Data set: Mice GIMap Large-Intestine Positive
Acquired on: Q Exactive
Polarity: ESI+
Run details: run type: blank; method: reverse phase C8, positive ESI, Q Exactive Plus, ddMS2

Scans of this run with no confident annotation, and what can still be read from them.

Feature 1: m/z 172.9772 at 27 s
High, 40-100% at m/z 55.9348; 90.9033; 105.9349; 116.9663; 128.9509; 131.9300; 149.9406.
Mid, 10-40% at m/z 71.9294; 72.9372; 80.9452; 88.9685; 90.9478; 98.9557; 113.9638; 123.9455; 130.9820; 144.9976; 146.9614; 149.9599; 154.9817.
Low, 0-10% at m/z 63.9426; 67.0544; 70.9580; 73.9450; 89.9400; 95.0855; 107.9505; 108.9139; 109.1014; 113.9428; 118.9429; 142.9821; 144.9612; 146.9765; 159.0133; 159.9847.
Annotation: Likely inorganic or metal-containing ion. Estimated probability 0.80.

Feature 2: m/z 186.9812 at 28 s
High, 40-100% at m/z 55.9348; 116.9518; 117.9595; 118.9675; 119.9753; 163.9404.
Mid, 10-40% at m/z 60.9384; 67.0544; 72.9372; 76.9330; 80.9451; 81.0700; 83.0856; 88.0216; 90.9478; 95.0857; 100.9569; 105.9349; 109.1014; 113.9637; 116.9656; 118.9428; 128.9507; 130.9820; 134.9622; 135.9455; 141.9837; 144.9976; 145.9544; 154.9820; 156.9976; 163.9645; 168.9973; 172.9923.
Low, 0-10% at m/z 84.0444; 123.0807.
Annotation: Likely inorganic or metal-containing ion. Estimated probability 0.80.

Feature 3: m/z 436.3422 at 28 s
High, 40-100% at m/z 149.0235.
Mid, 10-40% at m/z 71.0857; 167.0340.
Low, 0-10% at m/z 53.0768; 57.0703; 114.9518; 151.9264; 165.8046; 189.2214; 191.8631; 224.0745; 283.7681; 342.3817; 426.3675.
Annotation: Likely formula C26H42O4 ([M+NH4]+, ion C26H46NO4+). Class: Benzene and substituted derivatives. Estimated probability 0.93.
Ranked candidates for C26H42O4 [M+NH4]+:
- Dinonyl phthalate, CCCCCCCCCOC(=O)c1ccccc1C(=O)OCCCCCCCCC: 0.11
- Octyl decyl phthalate, CCCCCCCCCCOC(=O)c1ccccc1C(=O)OCCCCCCCC: 0.05
- 1-O-heptyl 2-O-undecyl benzene-1,2-dicarboxylate, CCCCCCCCCCCOC(=O)c1ccccc1C(=O)OCCCCCCC: 0.04
- bis(2-ethylheptyl) benzene-1,2-dicarboxylate, CCCCCC(CC)COC(=O)c1ccccc1C(=O)OCC(CC)CCCCC: 0.03
- none of these: 0.77
Fragment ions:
- 57.0703 C4H9+
- 71.0857 C5H11+
- 149.0235 C8H5O3+
- 167.0340 C8H7O4+
